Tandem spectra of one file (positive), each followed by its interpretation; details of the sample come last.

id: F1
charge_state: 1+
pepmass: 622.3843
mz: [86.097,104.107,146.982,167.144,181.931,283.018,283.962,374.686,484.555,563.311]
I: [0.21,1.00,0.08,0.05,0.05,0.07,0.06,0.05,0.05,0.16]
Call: Tentatively the lipid LPC 24:4 (C32H58NO7P, [M+Na]+). (p = 0.65). It comes off at 7.0 min.
Assigned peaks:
563.311 C29H49NaO7P+ (loss of C3H9N)
167.144 C11H19O+
146.982 C2H5NaO4P+
104.107 C5H14NO+
86.097 C5H12N+

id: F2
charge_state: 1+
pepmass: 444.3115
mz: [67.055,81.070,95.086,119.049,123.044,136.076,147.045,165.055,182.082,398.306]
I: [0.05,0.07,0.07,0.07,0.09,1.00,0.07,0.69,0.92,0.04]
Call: Tentatively the lipid FA 18:2 amide of tyrosine (C27H41NO4, [M+H]+). (p = 0.60). It comes off at 7.1 min.
Assigned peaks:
398.306 C26H40NO2+ (loss of CH2O2)
182.082 C9H12NO3+
165.055 C9H9O3+
147.045 C9H7O2+
136.076 C8H10NO+
123.044 C7H7O2+
119.049 C8H7O+
95.086 C7H11+
81.070 C6H9+
67.055 C5H7+

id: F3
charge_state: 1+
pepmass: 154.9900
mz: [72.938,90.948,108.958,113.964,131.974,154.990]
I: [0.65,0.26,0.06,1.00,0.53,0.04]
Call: Likely inorganic or metal-containing ion. (p = 0.80). It comes off at 7.1 min.

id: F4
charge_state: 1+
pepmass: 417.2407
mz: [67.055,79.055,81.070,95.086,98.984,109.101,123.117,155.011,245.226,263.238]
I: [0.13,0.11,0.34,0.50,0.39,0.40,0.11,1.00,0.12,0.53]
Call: Tentative composition C21H38O6P+. (p = 0.64). It comes off at 7.1 min.
Chance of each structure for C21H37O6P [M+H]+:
CPA(18:2(9Z,12Z)/0:0), CCCCCC=CCC=CCCCCCCCC(=O)OCC1COP(=O)(O)O1, p=0.43
something else, p=0.57
Assigned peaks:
263.238 C18H31O+
245.226 C18H29+
155.011 C3H8O5P+
123.117 C9H15+
109.101 C8H13+
98.984 H4O4P+
95.086 C7H11+
81.070 C6H9+
79.055 C6H7+
67.055 C5H7+

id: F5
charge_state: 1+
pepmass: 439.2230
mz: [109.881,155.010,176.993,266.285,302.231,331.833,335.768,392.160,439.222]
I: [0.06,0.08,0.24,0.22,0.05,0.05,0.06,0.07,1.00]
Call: Tentative composition C21H37NaO6P+. A better scan would help confirm this. It comes off at 7.1 min.

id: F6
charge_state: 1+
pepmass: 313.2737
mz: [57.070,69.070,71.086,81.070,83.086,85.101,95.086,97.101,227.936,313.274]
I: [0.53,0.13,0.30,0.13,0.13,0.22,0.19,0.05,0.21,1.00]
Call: Likely the lipid MG 16:0 (C19H38O4, [M+H-H2O]+). (p = 0.80). It comes off at 7.1 min.
Assigned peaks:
313.274 C19H37O3+ precursor
97.101 C7H13+
95.086 C7H11+
85.101 C6H13+
83.086 C6H11+
81.070 C6H9+
71.086 C5H11+
69.070 C5H9+
57.070 C4H9+

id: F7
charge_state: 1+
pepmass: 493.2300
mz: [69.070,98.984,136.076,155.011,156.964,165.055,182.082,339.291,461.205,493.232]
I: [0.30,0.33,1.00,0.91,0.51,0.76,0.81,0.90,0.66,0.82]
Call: Losses from the precursor: CH4O to 461.205. Low-mass fragments fit 136.076 C8H10NO+, 69.070 C5H9+. No confident formula. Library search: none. It comes off at 7.1 min.

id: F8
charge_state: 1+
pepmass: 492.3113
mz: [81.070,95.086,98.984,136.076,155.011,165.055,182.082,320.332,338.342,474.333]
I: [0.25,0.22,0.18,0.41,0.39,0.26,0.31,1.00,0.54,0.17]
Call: The ion is C31H42NO4+. A better scan would help confirm this. Some main peaks are unassigned, so the spectrum may be mixed. It comes off at 7.1 min.

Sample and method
Species: Mus musculus
Instrument: Q Exactive
Extract: methanol-water (1:1)
Method: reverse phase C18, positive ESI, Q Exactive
Material: duodenum
Title: ABX 3D Mouse Plates 1-16
Keywords: 3DMouse
